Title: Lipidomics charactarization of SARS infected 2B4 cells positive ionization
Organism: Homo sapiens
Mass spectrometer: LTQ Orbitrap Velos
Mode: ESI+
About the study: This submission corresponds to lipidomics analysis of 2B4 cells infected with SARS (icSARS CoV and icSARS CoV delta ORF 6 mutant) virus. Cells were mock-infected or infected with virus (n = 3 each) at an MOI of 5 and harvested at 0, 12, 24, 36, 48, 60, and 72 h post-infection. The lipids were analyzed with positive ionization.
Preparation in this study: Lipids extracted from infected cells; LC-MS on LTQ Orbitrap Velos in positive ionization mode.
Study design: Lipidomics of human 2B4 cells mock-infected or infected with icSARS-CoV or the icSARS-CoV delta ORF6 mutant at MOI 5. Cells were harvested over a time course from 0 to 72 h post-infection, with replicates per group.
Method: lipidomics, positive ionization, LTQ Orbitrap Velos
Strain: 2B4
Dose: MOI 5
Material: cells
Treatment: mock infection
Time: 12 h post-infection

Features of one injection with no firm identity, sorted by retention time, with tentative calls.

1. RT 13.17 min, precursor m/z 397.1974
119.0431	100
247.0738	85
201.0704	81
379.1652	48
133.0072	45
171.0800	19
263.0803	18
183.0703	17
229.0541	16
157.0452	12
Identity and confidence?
Ion formula probably C24H29O5+. A better scan would help confirm this. Some main peaks are unassigned, so the spectrum may be mixed.

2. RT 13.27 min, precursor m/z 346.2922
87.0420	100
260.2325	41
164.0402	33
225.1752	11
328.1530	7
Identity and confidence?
Ion formula probably C19H40NO4+. Some main peaks are unassigned, so the spectrum may be mixed.

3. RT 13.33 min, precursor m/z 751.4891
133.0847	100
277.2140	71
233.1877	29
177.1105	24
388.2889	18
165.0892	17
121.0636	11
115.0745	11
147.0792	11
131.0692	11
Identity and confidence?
By mass alone: 133.0847 C6H13O3+, 131.0692 C6H11O3+, 115.0745 C6H11O2+.
